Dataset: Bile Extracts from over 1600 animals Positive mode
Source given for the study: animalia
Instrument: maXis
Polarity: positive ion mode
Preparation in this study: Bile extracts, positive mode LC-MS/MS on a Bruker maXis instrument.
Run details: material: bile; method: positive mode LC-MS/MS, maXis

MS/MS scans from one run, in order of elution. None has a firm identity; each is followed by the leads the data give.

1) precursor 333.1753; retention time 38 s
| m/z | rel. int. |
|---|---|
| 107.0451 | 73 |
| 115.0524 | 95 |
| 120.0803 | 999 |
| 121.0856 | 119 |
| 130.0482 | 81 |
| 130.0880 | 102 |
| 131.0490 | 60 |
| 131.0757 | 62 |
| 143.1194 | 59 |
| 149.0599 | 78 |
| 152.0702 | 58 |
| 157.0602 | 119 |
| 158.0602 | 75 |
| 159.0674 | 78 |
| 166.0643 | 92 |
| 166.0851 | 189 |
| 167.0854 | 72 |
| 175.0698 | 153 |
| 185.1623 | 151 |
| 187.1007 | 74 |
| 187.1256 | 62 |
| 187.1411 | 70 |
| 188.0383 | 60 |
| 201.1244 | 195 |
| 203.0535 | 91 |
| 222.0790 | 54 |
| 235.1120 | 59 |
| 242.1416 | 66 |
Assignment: Tentative composition C13H25N4O6+. The call may need more than this one scan.

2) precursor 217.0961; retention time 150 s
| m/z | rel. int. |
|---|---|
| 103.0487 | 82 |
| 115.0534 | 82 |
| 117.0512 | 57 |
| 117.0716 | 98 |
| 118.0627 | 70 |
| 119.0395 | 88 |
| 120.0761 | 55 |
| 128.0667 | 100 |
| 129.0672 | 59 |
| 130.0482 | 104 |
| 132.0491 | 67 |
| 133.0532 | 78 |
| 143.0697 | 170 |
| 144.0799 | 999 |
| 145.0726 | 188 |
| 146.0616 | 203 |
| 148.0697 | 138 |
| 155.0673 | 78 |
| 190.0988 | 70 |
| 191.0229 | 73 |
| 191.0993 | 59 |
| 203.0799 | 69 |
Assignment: Ion C12H13N2O2+, likely [M+H]+ of C12H12N2O2; structure open.

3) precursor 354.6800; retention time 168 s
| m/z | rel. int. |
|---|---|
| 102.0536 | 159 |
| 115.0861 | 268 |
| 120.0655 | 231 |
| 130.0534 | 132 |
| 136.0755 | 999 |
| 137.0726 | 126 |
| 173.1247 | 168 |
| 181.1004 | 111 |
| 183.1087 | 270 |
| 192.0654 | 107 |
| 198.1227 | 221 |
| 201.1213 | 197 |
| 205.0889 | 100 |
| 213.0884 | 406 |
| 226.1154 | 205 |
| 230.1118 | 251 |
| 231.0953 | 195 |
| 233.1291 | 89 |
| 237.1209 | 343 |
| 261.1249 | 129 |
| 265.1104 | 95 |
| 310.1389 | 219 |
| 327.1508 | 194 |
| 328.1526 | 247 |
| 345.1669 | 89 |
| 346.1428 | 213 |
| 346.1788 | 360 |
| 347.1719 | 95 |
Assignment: Fragments with one fitting formula: 115.0861 C5H11N2O+, 102.0536 C4H8NO2+. Formula: undetermined. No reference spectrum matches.

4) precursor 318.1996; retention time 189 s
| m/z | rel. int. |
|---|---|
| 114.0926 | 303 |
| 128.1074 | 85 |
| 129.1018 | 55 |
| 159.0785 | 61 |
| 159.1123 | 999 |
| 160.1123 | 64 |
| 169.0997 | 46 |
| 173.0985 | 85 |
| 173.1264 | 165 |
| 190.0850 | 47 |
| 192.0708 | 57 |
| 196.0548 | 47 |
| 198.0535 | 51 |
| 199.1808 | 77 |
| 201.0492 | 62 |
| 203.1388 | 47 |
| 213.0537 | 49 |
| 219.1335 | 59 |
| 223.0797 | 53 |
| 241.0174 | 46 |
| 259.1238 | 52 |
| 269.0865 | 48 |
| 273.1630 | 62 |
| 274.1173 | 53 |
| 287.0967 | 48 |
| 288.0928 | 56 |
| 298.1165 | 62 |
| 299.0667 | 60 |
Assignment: Fragments with one fitting formula: 160.1123 C11H14N+, 114.0926 C6H12NO+. Formula: undetermined. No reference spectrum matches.

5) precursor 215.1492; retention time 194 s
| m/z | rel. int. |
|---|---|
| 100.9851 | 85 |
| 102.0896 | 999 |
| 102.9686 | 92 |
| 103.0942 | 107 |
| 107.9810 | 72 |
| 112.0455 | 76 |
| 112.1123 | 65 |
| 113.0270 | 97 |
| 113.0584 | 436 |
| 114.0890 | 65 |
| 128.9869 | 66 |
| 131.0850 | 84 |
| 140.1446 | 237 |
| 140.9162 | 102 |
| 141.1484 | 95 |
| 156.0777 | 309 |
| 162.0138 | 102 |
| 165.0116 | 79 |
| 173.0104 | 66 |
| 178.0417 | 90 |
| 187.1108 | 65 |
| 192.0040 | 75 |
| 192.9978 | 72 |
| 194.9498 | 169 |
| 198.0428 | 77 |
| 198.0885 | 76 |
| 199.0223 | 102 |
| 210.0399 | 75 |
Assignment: Neutral losses: C3H9N to 156.0777. Fragments with one fitting formula: 112.1123 C7H14N+. Formula: undetermined. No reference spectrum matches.

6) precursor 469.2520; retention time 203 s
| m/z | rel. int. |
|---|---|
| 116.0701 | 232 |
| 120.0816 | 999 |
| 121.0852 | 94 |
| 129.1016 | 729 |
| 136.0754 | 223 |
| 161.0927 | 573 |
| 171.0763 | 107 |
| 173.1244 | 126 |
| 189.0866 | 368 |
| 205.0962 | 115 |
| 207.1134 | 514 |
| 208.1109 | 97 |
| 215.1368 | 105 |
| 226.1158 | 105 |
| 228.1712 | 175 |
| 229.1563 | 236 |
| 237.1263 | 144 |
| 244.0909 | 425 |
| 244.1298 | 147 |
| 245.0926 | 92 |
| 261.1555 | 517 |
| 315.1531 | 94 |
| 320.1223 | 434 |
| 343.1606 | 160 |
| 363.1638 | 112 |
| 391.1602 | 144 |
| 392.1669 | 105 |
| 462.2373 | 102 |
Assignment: Fragments with one fitting formula: 116.0701 C5H10NO2+. Tentative formulas, best first: C23H37N2O8+ (97% of fragment height). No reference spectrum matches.

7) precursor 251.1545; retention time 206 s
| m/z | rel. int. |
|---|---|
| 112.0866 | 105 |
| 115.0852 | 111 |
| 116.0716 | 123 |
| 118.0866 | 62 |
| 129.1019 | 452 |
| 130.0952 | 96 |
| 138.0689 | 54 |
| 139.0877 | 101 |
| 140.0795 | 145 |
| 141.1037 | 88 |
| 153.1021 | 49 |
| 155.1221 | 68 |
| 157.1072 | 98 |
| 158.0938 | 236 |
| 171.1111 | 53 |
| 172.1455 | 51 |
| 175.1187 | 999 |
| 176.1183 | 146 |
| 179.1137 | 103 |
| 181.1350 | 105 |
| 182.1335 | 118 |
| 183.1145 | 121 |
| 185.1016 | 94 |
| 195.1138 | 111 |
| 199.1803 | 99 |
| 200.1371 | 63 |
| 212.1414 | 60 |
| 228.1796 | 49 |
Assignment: Fragments with one fitting formula: 118.0866 C5H12NO2+, 116.0716 C5H10NO2+, 115.0852 C5H11N2O+. Formula: undetermined. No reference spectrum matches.

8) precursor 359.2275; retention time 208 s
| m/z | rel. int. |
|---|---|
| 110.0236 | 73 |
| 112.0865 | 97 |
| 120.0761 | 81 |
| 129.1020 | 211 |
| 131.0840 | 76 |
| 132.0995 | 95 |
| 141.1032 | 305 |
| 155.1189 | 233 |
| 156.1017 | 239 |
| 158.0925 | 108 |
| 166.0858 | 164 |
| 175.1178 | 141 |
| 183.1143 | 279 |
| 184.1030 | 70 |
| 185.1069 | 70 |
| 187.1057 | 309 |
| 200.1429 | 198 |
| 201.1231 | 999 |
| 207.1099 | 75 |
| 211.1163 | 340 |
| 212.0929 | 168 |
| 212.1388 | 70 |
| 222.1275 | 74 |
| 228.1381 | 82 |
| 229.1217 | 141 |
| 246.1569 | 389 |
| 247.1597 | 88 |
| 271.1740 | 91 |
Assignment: Tentative formulas, best first: C16H31N4O5+ (97% of fragment height). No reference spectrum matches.
